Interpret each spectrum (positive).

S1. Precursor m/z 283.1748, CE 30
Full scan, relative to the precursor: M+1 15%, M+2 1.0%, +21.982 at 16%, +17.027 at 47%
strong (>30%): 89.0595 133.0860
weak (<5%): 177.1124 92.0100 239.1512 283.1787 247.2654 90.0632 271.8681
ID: [M+H]+ of C12H26O7, probably Hexaethylene glycol, OCCOCCOCCOCCOCCOCCO. Likely class: Organooxygen compounds. Estimated probability 0.82. Retention time: 2.5 min.
Peak formulas, by exact mass: 89.0595 C4H9O2+ from *CCOCCO; 133.0860 C6H13O3+ from *CCOCCOCCO; 177.1124 C8H17O4+ from *CCOCCOCCOCCO
Possible structures for C12H26O7 [M+H]+ (probability): 82% Hexaethylene glycol, OCCOCCOCCOCCOCCOCCO; 18% something else

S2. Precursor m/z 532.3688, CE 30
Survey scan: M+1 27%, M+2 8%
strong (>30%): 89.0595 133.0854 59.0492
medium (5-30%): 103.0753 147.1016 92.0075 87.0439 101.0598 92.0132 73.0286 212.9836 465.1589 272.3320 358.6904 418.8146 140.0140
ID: C24H54NO11+; most likely C24H50O11 as [M+NH4]+. No structure assigned. Estimated probability 0.87. Retention time: 2.6 min.
Peak formulas, by exact mass: 59.0492 C3H7O+; 73.0286 C3H5O2+; 87.0439 C4H7O2+; 89.0595 C4H9O2+; 101.0598 C5H9O2+; 103.0753 C5H11O2+; 133.0854 C6H13O3+; 147.1016 C7H15O3+
Possible structures for C24H50O11 [M+NH4]+ (probability): 17% COCCOCCOCCOCCOCCOCCOCCOCCOCCOCCOC(C)C; 83% something else

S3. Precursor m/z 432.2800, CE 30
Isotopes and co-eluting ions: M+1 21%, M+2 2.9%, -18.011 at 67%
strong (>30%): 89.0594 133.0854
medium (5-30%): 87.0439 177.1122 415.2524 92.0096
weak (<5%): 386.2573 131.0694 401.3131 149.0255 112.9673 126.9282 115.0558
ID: [M+NH4]+ of C18H38O10, probably Nonaethylene glycol, OCCOCCOCCOCCOCCOCCOCCOCCOCCO. Estimated probability 0.87. Retention time: 2.5 min.
Peak formulas, by exact mass: 87.0439 C4H7O2+; 89.0594 C4H9O2+ from *CCOCCO; 133.0854 C6H13O3+ from *CCOCCOCCO; 177.1122 C8H17O4+ from *CCOCCOCCOCCO; 415.2524 C18H39O10+ loss of NH3
Possible structures for C18H38O10 [M+NH4]+ (probability): 87% Nonaethylene glycol, OCCOCCOCCOCCOCCOCCOCCOCCOCCO; 13% something else

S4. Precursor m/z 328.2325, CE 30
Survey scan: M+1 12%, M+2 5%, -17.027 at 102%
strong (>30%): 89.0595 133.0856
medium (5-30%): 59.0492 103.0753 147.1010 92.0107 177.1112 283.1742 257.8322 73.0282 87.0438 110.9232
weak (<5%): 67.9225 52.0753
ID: Tentatively COCCOCCOCCOCCOCCOCCOC (C14H30O7, [M+NH4]+). Estimated probability 0.58. Retention time: 2.4 min.
Peak formulas, by exact mass: 59.0492 C3H7O+; 73.0282 C3H5O2+; 87.0438 C4H7O2+; 89.0595 C4H9O2+; 103.0753 C5H11O2+; 133.0856 C6H13O3+; 147.1010 C7H15O3+; 177.1112 C8H17O4+; 283.1742 C12H27O7+ loss of C2H7N
Possible structures for C14H30O7 [M+NH4]+ (probability): 58% COCCOCCOCCOCCOCCOCCOC; 42% something else

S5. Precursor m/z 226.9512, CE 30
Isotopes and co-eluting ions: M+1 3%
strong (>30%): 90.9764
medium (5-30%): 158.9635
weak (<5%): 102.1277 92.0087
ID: Likely salt cluster ion: C3HO4F3Na3+. Estimated probability 0.97. Retention time: 2.5 min.

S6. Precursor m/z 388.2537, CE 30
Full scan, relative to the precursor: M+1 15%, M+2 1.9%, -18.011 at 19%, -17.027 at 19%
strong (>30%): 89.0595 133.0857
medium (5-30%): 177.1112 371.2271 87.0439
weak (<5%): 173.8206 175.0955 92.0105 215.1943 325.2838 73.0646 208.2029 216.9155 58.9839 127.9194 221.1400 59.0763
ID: [M+NH4]+ of C16H34O9, probably Octaethylene glycol, OCCOCCOCCOCCOCCOCCOCCOCCO. Estimated probability 0.88. Retention time: 2.5 min.
Peak formulas, by exact mass: 87.0439 C4H7O2+; 89.0595 C4H9O2+ from *CCOCCO; 133.0857 C6H13O3+ from *CCOCCOCCO; 177.1112 C8H17O4+ from *CCOCCOCCOCCO; 371.2271 C16H35O9+ loss of NH3
Possible structures for C16H34O9 [M+NH4]+ (probability): 88% Octaethylene glycol, OCCOCCOCCOCCOCCOCCOCCOCCO; 12% something else

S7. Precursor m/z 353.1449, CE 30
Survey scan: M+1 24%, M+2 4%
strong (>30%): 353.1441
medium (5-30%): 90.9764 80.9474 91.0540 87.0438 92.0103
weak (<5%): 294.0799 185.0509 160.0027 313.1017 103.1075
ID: Fragments with one fitting formula: 91.0540 C7H7+, 87.0438 C4H7O2+. Commonly read as 91.0540 (benzyl or tropylium), though other structures fit. No confident formula. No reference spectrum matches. Retention time: 2.5 min.

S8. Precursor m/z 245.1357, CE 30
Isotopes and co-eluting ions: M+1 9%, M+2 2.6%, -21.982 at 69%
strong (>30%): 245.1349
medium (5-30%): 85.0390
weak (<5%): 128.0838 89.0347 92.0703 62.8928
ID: The ion is C10H22NaO5+. Another ion of the same compound would help confirm this. Retention time: 2.5 min.

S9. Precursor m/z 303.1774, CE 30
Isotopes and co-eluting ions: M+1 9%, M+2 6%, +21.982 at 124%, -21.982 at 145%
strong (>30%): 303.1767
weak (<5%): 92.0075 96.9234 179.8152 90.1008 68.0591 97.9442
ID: The ion is C13H28NaO6+. Another ion of the same compound would help confirm this. Retention time: 2.6 min.

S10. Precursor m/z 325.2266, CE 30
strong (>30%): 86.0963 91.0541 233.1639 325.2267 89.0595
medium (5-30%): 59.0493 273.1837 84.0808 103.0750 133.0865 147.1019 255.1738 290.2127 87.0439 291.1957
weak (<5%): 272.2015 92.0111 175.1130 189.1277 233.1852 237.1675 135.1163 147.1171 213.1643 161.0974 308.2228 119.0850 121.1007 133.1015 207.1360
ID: [M]+ of C21H29N2O, probably Denatonium, CC[N+](CC)(CC(=O)Nc1c(C)cccc1C)Cc1ccccc1. Estimated probability 0.85. The spectrum may be mixed. Retention time: 2.5 min.
Peak formulas, by exact mass: 59.0493 C3H7O+; 84.0808 C5H10N+; 86.0963 C5H12N+; 91.0541 C7H7+ benzyl/tropylium; 233.1639 C14H21N2O+ loss of C7H8; 255.1738 C18H23O+ loss of C3H6N2; 325.2267 C21H29N2O+ precursor
Possible structures for C21H29N2O [M]+ (probability): 85% Denatonium, CC[N+](CC)(CC(=O)Nc1c(C)cccc1C)Cc1ccccc1; 15% something else

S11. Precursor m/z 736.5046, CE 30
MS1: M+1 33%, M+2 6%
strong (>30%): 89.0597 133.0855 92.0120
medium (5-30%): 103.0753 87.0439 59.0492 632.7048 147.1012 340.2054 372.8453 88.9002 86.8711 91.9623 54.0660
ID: Fragments with one fitting formula: 147.1012 C7H15O3+, 133.0855 C6H13O3+, 103.0753 C5H11O2+, 89.0597 C4H9O2+, 87.0439 C4H7O2+, 59.0492 C3H7O+. Commonly read as 133.0855 (polyethylene glycol unit), 89.0597 (polyethylene glycol unit), though other structures fit. No confident formula. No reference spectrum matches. Retention time: 2.5 min.

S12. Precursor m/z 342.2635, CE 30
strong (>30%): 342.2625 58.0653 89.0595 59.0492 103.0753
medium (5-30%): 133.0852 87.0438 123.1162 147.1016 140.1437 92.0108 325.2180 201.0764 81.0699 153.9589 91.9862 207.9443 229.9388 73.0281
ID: Ion formula probably C19H36NO4+. Estimated probability 0.79. The spectrum may be mixed. Retention time: 2.5 min.
Peak formulas, by exact mass: 58.0653 C3H8N+; 59.0492 C3H7O+; 73.0281 C3H5O2+; 81.0699 C6H9+; 87.0438 C4H7O2+; 103.0753 C5H11O2+; 123.1162 C9H15+; 140.1437 C9H18N+; 147.1016 C7H15O3+; 342.2625 C19H36NO4+ precursor

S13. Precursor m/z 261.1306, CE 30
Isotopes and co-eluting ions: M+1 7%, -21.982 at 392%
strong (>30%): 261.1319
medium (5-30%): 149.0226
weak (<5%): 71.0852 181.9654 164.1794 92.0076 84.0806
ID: Fragments with one fitting formula: 84.0806 C5H10N+, 71.0852 C5H11+. No confident formula. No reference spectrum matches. Retention time: 2.5 min.

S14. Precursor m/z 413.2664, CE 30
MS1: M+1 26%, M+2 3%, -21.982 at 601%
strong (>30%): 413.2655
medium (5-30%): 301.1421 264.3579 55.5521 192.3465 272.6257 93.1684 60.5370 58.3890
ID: The ion is C24H38NaO4+. This scan alone may not settle the call. Retention time: 2.0 min.

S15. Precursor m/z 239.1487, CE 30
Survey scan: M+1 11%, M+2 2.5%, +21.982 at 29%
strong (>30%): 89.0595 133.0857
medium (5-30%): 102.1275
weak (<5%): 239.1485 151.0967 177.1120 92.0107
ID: [M+H]+ of C10H22O6, probably pentaethylene glycol, OCCOCCOCCOCCOCCO. Estimated probability 0.89. Retention time: 2.5 min.
Peak formulas, by exact mass: 89.0595 C4H9O2+ from *CCOCCO; 133.0857 C6H13O3+ from *CCOCCOCCO; 239.1485 C10H23O6+ precursor
Possible structures for C10H22O6 [M+H]+ (probability): 89% pentaethylene glycol, OCCOCCOCCOCCOCCO; 11% something else

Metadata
Source: Mus musculus
MS platform: Thermo Q Exactive Orbitrap
Preparation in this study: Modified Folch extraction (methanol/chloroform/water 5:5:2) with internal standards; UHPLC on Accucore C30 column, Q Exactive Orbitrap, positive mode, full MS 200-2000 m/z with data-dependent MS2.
Time: 96 h
Material: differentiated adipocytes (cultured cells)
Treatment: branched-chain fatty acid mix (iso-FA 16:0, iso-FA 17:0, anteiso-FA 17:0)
Genotype: wild type
Dose: 100 uM
Strain: 3T3-L1
Study: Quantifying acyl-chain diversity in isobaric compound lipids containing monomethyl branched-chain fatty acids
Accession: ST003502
